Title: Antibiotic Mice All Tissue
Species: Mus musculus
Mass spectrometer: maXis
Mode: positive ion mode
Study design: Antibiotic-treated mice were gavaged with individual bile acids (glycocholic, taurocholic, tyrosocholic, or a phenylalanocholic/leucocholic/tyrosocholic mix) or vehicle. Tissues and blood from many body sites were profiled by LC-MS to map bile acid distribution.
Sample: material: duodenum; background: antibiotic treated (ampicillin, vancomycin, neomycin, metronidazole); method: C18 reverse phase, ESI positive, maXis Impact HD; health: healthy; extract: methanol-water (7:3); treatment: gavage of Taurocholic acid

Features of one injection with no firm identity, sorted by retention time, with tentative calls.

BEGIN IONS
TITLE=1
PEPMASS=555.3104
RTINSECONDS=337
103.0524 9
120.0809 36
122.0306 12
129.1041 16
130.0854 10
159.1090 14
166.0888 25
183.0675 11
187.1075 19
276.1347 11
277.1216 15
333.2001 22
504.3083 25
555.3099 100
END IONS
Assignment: By mass alone: 120.0809 C8H10N+. Often a marker: 120.0809 (phenylalanine immonium); isomers are possible. No confident formula. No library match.

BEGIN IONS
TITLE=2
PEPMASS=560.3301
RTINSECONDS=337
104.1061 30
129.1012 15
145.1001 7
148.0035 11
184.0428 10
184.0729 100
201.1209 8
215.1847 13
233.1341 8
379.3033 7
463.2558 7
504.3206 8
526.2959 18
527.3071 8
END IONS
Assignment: Tentatively the lipid PC 20:3 (C28H50NO8P, [M+H]+). (p = 0.56).
Peaks:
184.0729 = C5H15NO4P+
145.1001 = C11H13+
104.1061 = C5H14NO+

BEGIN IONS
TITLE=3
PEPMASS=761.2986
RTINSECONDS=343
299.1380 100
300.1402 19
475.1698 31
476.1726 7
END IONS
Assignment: Tentatively Bilirubin glucuronide, C=CC1=C(C)C(=Cc2[nH]c(Cc3[nH]c(C=C4NC(=O)C(C)=C4C=C)c(C)c3CCC(=O)O)c(CCC(=O)OC3OC(C(=O)O)C(O)C(O)C3O)c2C)NC1=O or a related isomer (C39H44N4O12, [M+H]+). (p = 0.53).
Peaks:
475.1698 = C23H27N2O9+
299.1380 = C17H19N2O3+
Ranked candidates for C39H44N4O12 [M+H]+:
Bilirubin glucuronide, C=CC1=C(C)C(=Cc2[nH]c(Cc3[nH]c(C=C4NC(=O)C(C)=C4C=C)c(C)c3CCC(=O)O)c(CCC(=O)OC3OC(C(=O)O)C(O)C(O)C3O)c2C)NC1=O 0.23
mono(glucosyluronic acid)bilirubin, C=CC1=C(C)C(=Cc2[nH]c(Cc3[nH]c(C=C4NC(=O)C(C)=C4C=C)c(C)c3CCC(=O)OC3OC(C(=O)O)C(O)C(O)C3O)c(CCC(=O)O)c2C)NC1=O 0.21
C=CC1=C(C)C(=Cc2[nH]c(Cc3[nH]c(C=C4NC(=O)C(C)=C4C=C)c(C)c3CCC(=O)O)c(CCC(=O)OC3C(O)C(O)OC(C(=O)O)C3O)c2C)NC1=O 0.03
C=CC1=C(C)C(=Cc2[nH]c(Cc3[nH]c(C=C4NC(=O)C(C)=C4C=C)c(C)c3CCC(=O)O)c(CCC(=O)OC3C(O)OC(C(=O)O)C(O)C3O)c2C)NC1=O 0.03
none of these 0.50

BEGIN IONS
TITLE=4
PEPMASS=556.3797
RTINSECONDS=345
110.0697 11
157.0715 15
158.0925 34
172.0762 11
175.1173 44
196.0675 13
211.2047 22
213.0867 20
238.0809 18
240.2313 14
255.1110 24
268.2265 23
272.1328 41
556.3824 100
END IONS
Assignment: No confident formula. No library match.

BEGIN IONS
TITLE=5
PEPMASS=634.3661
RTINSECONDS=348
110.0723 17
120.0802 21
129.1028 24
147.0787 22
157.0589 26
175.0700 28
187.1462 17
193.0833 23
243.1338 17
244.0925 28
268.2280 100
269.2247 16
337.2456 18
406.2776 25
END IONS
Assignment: By mass alone: 129.1028 C6H13N2O+, 120.0802 C8H10N+. Often a marker: 120.0802 (phenylalanine immonium); isomers are possible. No confident formula. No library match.

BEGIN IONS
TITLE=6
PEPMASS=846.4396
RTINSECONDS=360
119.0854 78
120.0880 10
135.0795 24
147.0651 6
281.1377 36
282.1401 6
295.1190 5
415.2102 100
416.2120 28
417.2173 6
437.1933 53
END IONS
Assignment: Tentative composition C48H64NO12+. Another ion of the same compound would help confirm this. (p = 0.73).
Peaks:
437.1933 = C26H29O6+
415.2102 = C24H31O6+
281.1377 = C15H21O5+
147.0651 = C6H11O4+
135.0795 = C9H11O+
119.0854 = C9H11+

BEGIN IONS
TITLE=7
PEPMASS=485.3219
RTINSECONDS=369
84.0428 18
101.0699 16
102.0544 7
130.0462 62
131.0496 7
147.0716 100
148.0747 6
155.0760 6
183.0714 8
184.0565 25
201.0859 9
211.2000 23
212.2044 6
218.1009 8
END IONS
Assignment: Tentative composition C25H45N2O7+. Much of the strong signal is not assigned to this ion.

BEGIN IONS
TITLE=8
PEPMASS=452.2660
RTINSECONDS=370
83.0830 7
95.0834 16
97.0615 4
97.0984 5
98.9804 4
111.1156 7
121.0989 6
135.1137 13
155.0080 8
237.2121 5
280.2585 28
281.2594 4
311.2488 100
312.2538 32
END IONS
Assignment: Losses from the precursor: C2H8NO4P to 311.2488. By mass alone: 111.1156 C8H15+. No confident formula. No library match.

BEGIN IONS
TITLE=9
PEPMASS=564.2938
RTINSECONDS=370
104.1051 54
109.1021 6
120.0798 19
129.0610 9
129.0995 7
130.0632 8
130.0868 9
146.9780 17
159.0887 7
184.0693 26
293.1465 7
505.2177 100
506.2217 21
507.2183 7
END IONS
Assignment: Losses from the precursor: C3H9N to 505.2177. By mass alone: 130.0868 C6H12NO2+, 120.0798 C8H10N+. Often a marker: 120.0798 (phenylalanine immonium); isomers are possible. No confident formula. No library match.

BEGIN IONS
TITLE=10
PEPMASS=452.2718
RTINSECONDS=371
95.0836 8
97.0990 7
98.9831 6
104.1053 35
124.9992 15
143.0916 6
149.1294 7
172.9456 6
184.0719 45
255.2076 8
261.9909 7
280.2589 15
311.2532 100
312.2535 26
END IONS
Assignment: Losses from the precursor: C2H8NO4P to 311.2532. By mass alone: 143.0916 C5H11N4O+. No confident formula. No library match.

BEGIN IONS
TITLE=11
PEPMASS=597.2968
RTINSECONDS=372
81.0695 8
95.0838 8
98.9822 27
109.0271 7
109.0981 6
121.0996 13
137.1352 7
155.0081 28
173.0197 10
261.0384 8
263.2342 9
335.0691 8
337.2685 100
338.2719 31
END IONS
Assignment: By mass alone: 81.0695 C6H9+. No confident formula. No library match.

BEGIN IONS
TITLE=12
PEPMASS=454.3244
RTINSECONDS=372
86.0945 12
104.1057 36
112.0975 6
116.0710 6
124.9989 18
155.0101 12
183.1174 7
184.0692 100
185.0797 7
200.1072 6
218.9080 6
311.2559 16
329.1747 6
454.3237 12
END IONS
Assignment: Composition C22H49NO6P+; not identified further. Much of the strong signal is not assigned to this ion.

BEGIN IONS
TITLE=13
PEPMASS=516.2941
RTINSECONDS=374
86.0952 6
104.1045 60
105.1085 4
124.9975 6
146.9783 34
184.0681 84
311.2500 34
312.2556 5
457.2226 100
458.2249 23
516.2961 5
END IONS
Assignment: Losses from the precursor: C3H9N to 457.2226. By mass alone: 86.0952 C5H12N+. No confident formula. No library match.

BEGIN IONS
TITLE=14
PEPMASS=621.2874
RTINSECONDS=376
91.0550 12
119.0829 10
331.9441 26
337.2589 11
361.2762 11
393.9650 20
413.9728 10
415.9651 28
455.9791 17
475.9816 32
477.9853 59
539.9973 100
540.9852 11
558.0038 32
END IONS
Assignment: By mass alone: 91.0550 C7H7+. No confident formula. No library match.

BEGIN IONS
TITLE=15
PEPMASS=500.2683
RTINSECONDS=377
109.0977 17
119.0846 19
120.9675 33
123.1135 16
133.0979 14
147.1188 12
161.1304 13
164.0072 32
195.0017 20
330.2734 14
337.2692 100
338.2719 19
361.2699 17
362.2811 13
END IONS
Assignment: By mass alone: 119.0846 C9H11+. No confident formula. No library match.

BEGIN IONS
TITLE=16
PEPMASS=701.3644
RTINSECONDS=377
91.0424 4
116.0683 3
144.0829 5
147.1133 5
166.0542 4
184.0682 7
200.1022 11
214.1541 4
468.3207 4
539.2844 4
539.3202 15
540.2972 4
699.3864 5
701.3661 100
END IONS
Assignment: No confident formula. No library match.

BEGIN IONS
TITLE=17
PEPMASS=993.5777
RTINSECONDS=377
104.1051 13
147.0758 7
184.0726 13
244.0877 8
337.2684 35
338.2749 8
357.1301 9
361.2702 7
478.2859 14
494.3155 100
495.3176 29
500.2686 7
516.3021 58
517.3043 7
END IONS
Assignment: By mass alone: 147.0758 C5H11N2O3+. No confident formula. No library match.

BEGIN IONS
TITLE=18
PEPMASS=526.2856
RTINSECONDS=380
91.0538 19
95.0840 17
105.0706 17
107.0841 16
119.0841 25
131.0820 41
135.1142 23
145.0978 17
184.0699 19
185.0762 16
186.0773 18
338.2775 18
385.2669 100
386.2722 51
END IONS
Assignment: Losses from the precursor: C2H8NO4P to 385.2669. By mass alone: 105.0706 C8H9+, 91.0538 C7H7+. Often a marker: 91.0538 (benzyl or tropylium); isomers are possible. No confident formula. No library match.

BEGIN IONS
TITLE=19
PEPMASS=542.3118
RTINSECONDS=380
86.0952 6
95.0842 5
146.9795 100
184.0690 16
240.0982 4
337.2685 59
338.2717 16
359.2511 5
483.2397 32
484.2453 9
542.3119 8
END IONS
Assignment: Losses from the precursor: C3H9N to 483.2397. By mass alone: 86.0952 C5H12N+. No confident formula. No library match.

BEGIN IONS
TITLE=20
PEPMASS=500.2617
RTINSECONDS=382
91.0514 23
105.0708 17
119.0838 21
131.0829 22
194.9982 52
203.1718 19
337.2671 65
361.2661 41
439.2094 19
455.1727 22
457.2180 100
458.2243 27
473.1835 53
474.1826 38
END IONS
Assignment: No confident formula. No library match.

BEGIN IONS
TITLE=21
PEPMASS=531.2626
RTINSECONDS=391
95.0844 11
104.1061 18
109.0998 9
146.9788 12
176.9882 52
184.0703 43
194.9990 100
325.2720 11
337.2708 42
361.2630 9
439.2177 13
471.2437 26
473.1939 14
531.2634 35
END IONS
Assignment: Losses from the precursor: C2H4O2 to 471.2437. By mass alone: 104.1061 C5H14NO+. Often a marker: 104.1061 (choline); isomers are possible. No confident formula. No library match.

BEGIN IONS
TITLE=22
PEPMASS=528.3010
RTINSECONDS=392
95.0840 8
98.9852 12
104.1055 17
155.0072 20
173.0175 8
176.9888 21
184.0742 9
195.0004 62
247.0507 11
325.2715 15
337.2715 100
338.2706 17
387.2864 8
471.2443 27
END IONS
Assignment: Tentative composition C25H48NNaO7P+. Another ion of the same compound would help confirm this. (p = 0.66).
Peaks:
471.2443 = C22H41NaO7P+ (C3H7N lost)
387.2864 = C23H40NaO3+
184.0742 = C12H10NO+

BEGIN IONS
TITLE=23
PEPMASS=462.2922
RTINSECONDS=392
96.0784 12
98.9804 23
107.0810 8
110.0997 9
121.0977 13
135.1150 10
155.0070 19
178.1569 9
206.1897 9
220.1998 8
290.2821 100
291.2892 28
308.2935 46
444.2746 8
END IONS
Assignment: By mass alone: 107.0810 C3H11N2O2+. No confident formula. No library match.

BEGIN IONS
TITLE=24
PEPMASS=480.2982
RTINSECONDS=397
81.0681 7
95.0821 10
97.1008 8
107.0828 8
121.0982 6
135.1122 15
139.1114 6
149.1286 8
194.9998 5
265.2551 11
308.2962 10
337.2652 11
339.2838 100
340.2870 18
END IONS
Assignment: By mass alone: 135.1122 C5H15N2O2+, 97.1008 C7H13+. No confident formula. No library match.

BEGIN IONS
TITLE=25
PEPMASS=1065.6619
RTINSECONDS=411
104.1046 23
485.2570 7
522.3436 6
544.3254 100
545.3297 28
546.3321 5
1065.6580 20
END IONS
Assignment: No confident formula. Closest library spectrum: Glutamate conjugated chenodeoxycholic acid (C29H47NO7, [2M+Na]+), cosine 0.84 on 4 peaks; too weak to name it.

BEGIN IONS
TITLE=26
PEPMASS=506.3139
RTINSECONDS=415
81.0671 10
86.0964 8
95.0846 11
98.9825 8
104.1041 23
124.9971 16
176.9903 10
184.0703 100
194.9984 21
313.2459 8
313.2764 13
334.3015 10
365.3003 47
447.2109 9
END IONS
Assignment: By mass alone: 95.0846 C7H11+, 86.0964 C5H12N+. No confident formula. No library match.

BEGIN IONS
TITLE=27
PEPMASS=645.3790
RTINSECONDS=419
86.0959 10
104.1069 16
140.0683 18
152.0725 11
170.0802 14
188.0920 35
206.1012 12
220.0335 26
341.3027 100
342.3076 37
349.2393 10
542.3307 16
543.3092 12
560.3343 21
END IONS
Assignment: By mass alone: 104.1069 C5H14NO+, 86.0959 C5H12N+. Often a marker: 104.1069 (choline); isomers are possible. No confident formula. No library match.

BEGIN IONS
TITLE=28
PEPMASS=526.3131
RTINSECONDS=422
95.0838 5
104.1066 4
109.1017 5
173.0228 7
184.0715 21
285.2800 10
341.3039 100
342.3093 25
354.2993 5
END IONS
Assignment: Tentatively the lipid LPS 18:0 (C24H48NO9P, [M+H]+). (p = 0.58).
Peaks:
354.2993 = C21H40NO3+
341.3039 = C21H41O3+
285.2800 = C18H37O2+
184.0715 = C5H15NO4P+
109.1017 = C8H13+
104.1066 = C5H14NO+

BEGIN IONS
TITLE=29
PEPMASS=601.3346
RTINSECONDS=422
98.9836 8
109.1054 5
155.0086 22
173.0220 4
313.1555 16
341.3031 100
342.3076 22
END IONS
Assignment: Likely the lipid LPI 18:0 (C27H53O12P, [M+H]+). This scan alone may not settle the call. (p = 0.73).
Peaks:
341.3031 = C21H41O3+
98.9836 = H4O4P+
